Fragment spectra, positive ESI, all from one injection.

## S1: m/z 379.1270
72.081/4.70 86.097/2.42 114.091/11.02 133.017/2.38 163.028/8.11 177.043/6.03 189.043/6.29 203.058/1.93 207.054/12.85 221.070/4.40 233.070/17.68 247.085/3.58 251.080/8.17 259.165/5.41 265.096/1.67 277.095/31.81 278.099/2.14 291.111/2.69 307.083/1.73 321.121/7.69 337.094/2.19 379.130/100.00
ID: Likely metal adduct ion. Estimated probability 0.53. Retention time: 2.1 min.

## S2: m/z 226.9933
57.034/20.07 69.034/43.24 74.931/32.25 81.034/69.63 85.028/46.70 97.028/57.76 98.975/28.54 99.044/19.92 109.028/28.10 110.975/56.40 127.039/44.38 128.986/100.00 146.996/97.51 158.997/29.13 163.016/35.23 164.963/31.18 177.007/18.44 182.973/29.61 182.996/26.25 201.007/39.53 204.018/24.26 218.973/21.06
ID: Small ions: 85.028 C4H5O2+. Retention time: 2.2 min.

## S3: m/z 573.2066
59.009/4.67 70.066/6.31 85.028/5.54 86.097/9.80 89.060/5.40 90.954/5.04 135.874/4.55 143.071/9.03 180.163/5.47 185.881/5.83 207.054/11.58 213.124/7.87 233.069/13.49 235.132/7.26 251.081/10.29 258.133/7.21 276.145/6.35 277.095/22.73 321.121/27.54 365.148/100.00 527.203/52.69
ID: Mass differences fit CH2O2 to 527.203. Small ions: 143.071 C7H11O3+, 89.060 C4H9O2+, 86.097 C5H12N+, 85.028 C4H5O2+, 70.066 C4H8N+. Retention time: 2.0 min.

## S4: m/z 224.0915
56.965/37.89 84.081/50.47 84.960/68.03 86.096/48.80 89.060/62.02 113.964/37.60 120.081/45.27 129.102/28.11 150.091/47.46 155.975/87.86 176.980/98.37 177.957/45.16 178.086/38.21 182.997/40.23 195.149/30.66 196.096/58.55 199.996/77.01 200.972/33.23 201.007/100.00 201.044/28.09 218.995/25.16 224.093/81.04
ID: Ion formula probably C11H14NO4+. Much of the strong signal is not assigned to this ion. Retention time: 2.0 min.

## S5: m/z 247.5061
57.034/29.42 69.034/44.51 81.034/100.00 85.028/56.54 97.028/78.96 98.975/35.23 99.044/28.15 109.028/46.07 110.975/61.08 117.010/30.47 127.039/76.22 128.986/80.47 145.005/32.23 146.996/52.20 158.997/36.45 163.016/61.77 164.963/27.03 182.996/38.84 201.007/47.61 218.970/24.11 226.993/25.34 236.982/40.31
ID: No confident match or formula. Retention time: 2.2 min.

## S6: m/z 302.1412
81.070/5.54(C6H9+) 84.081/5.34(C5H10N+) 86.096/12.12(C5H12N+) 110.071/10.04 145.134/9.85 157.134/4.64 228.069/100.00(C10H14NO3S+ loss of C4H10O) 229.072/5.98 237.010/5.51 246.079/23.50(C10H16NO4S+ loss of C4H8) 302.142/11.25(C14H24NO4S+ (precursor))
ID: Tentatively Sulfonterol, CC(C)(C)NCC(O)c1ccc(O)c(CS(C)(=O)=O)c1 or a related isomer (C14H23NO4S, [M+H]+). Estimated probability 0.68. Retention time: 2.1 min.
Chance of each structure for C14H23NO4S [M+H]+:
- Sulfonterol, CC(C)(C)NCC(O)c1ccc(O)c(CS(C)(=O)=O)c1 (0.46)
- CC(NC(C)(C)C)C(O)c1ccc(O)c(S(C)(=O)=O)c1 (in silico) (0.06)
- other (0.48)

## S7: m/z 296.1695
59.050/6.20(C3H7O+) 87.044/38.26(C4H7O2+) 89.060/52.88(C4H9O2+) 103.039/100.00(C4H7O3+ loss of C8H19NO4) 103.075/7.40(C5H11O2+ loss of C7H15NO5) 131.070/28.98(C6H11O3+ loss of C6H15NO4) 133.086/18.81 136.076/12.23 147.065/11.81(C6H11O4+ loss of C6H15NO3) 163.096/5.60(C7H15O4+ loss of C5H11NO3) 175.097/13.24(C8H15O4+ loss of C4H11NO3) 177.112/12.21(C8H17O4+ loss of C4H9NO3) 191.091/8.14(C8H15O5+ loss of C4H11NO2) 251.149/7.63(C11H23O6+ loss of CH3NO) 269.159/7.27(C11H25O7+ loss of HCN) 279.143/18.77(C12H23O7+ loss of NH3) 296.170/8.54(C12H26NO7+ (precursor))
ID: [M+NH4]+ of C12H22O7; best candidate, uncertain: 1,4,7,10,13,16-hexaoxacyclooctadecan-2-one, O=C1COCCOCCOCCOCCOCCO1. Estimated probability 0.66. Retention time: 2.2 min.
Chance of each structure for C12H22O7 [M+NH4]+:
- 1,4,7,10,13,16-hexaoxacyclooctadecan-2-one, O=C1COCCOCCOCCOCCOCCO1 (0.66)
- other (0.34)

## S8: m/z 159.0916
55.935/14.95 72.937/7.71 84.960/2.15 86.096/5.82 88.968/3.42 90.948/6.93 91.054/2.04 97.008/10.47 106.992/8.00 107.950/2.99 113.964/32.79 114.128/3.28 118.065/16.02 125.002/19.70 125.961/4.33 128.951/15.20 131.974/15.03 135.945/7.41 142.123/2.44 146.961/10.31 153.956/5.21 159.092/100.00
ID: Ion formula probably C10H11N2+. Much of the strong signal is not assigned to this ion. Retention time: 2.0 min.

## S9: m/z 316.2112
62.060/5.24(C2H8NO+) 81.070/5.99(C6H9+) 84.081/4.11(C5H10N+) 86.097/4.50(C5H12N+) 102.091/100.00(C5H12NO+) 116.071/7.95(C5H10NO2+) 123.117/22.35(C9H15+ loss of C7H15NO5) 173.129/4.24 316.211/41.48(C16H30NO5+ (precursor))
ID: Ion C16H30NO5+, likely [M+H]+ of C16H29NO5; structure open. Likely class: Fatty Acyls. Estimated probability 0.90. Retention time: 2.1 min.
Chance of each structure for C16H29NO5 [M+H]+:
- COC(=O)CCC(=O)OCCN1C(C)(C)CC(O)CC1(C)C (0.11)
- CC1(C)CC(OC(=O)CCCC(=O)O)CC(C)(C)N1CCO (in silico) (0.03)
- COC(=O)CCC(=O)OC1CC(C)(C)N(CCO)C(C)(C)C1 (in silico) (0.03)
- other (0.83)

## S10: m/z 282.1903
89.060/100.00(C4H9O2+ loss of C8H19NO4) 133.086/38.62 177.112/21.26(C8H17O4+ loss of C4H11NO2) 282.191/24.45(C12H28NO6+ (precursor))
ID: [M+NH4]+ of C12H24O6, probably 18-Crown-6, C1COCCOCCOCCOCCOCCO1. Likely class: Organooxygen compounds. Estimated probability 0.79. Retention time: 2.1 min.
Chance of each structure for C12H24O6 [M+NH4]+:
- 18-Crown-6, C1COCCOCCOCCOCCOCCO1 (0.79)
- other (0.21)

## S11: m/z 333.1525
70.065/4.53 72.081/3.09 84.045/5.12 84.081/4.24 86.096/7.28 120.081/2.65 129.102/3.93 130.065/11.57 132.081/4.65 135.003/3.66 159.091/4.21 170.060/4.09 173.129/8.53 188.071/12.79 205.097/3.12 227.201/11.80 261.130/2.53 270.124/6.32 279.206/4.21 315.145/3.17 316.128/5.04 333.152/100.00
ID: Small ions: 173.129 C8H17N2O2+, 159.091 C10H11N2+, 132.081 C9H10N+, 130.065 C9H8N+, 129.102 C6H13N2O+, 120.081 C8H10N+, 86.096 C5H12N+, 84.081 C5H10N+, 84.045 C4H6NO+, 72.081 C4H10N+, 70.065 C4H8N+. Retention time: 2.0 min.

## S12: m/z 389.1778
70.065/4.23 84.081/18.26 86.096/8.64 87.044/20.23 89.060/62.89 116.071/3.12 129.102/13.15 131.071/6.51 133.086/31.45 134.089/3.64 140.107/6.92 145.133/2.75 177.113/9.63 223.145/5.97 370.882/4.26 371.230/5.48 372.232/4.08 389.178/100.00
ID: Small ions: 140.107 C8H14NO+, 131.071 C6H11O3+, 129.102 C6H13N2O+, 89.060 C4H9O2+, 87.044 C4H7O2+, 86.096 C5H12N+, 84.081 C5H10N+, 70.065 C4H8N+. Retention time: 2.0 min.

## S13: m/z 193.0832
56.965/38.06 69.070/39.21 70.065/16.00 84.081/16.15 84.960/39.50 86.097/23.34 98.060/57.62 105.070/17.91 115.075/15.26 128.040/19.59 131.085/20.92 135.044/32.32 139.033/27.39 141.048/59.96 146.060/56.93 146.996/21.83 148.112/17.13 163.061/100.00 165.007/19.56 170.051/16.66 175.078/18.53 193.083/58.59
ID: Small ions: 115.075 C6H11O2+, 98.060 C5H8NO+, 86.097 C5H12N+, 84.081 C5H10N+, 70.065 C4H8N+, 69.070 C5H9+. Retention time: 2.1 min.

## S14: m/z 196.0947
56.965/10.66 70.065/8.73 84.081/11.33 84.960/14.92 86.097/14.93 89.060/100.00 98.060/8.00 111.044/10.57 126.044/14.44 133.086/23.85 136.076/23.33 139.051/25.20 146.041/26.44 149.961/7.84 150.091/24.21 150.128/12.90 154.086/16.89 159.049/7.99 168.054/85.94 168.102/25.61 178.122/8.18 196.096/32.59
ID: The ion is C8H15NNaO3+. Another ion of the same compound would help confirm this. Retention time: 2.0 min.

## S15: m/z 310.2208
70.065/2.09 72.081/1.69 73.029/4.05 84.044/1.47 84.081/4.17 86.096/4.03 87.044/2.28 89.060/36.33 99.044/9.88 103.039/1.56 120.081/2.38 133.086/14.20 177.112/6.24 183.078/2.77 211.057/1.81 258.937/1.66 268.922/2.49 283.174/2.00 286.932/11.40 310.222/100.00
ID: Small ions: 120.081 C8H10N+, 99.044 C5H7O2+, 89.060 C4H9O2+, 87.044 C4H7O2+, 86.096 C5H12N+, 84.081 C5H10N+, 73.029 C3H5O2+, 70.065 C4H8N+. Retention time: 2.1 min.

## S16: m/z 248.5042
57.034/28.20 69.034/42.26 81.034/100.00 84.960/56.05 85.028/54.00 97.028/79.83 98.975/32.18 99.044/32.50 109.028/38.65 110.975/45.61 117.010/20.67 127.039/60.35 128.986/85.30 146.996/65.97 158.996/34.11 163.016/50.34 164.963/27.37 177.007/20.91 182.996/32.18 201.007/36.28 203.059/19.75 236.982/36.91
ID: Not annotated. Retention time: 2.2 min.

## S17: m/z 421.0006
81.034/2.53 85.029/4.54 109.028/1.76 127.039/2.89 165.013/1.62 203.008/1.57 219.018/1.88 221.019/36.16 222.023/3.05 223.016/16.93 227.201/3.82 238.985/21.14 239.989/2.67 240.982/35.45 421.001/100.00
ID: Small ions: 127.039 C6H7O3+, 85.029 C4H5O2+, 81.034 C5H5O+. Retention time: 2.2 min.

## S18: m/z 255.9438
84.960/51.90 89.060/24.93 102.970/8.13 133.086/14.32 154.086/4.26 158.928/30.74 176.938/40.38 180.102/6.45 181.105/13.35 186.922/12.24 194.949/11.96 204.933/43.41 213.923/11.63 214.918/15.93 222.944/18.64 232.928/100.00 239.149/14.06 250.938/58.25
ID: Likely inorganic or metal-containing ion. Estimated probability 0.80. Retention time: 2.0 min.

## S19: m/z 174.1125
56.965/5.39 69.070/8.92(C5H9+ loss of C3H7NO3) 84.960/7.27 86.096/100.00(C5H12N+ loss of C3H4O3) 128.107/44.21(C7H14NO+ loss of CH2O2) 132.102/14.48(C6H14NO2+ loss of C2H2O) 156.138/4.45 174.113/4.33(C8H16NO3+ (precursor))
ID: Tentatively N-acetyl-l-leucine, CC(=O)NC(CC(C)C)C(=O)O or a related isomer (C8H15NO3, [M+H]+). Likely class: Carboxylic acids and derivatives. Estimated probability 0.61. Retention time: 2.0 min.
Chance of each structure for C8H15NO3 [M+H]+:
- N-acetyl-l-leucine, CC(=O)NC(CC(C)C)C(=O)O (0.61)
- N-Acetyl-allo-isoleucine, CCC(C)C(NC(C)=O)C(=O)O (0.06)
- N-acetyl-d-norleucine, CCCCC(NC(C)=O)C(=O)O (0.06)
- other (0.27)

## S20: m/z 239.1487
84.081/4.25 84.960/13.17 86.096/6.23 89.060/100.00(C4H9O2+ (*CCOCCO)) 129.102/4.57 133.086/36.35 216.950/7.73 234.961/8.28
ID: [M+H]+ of C10H22O6, probably pentaethylene glycol, OCCOCCOCCOCCOCCO. Likely class: Organooxygen compounds. Estimated probability 0.85. Retention time: 2.1 min.
Chance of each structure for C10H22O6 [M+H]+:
- pentaethylene glycol, OCCOCCOCCOCCOCCO (0.85)
- other (0.15)

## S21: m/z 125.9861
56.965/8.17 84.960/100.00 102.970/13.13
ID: Likely calcium adduct ion: CaC3H4NO2+. Estimated probability 0.65. Retention time: 2.1 min.

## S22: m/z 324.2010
70.065/6.85(C4H8N+) 81.034/6.76(C5H5O+) 84.044/6.23(C4H6NO+) 84.081/8.14(C5H10N+) 85.028/5.52(C4H5O2+) 86.096/7.78(C5H12N+) 87.044/29.47(C4H7O2+) 89.060/34.50(C4H9O2+) 102.055/10.80(C4H8NO2+) 103.039/87.60(C4H7O3+) 104.042/8.14 120.081/9.36(C8H10N+) 131.070/10.93(C6H11O3+ loss of C8H19NO4) 133.086/20.06 147.065/5.81(C6H11O4+ loss of C8H19NO3) 173.958/5.74 175.097/5.71(C8H15O4+ loss of C6H15NO3) 182.963/5.89 191.091/5.72(C8H15O5+ loss of C6H15NO2) 279.143/9.21(C12H23O7+ loss of C2H7N) 301.054/5.91 324.201/100.00(C14H30NO7+ (precursor))
ID: Ion formula probably C14H30NO7+. Another ion of the same compound would help confirm this. Estimated probability 0.83. Retention time: 2.2 min.

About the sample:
Organism or sample type: Homo sapiens
Instrument: Q Exactive
Study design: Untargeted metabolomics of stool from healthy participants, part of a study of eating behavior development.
This injection: method: C18 RP-UHPLC, Q Exactive, positive mode; extract: ethanol-water (9:1); material: stool; clinical group: healthy
Study: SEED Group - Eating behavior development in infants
Keywords: Metabolomics
Accession: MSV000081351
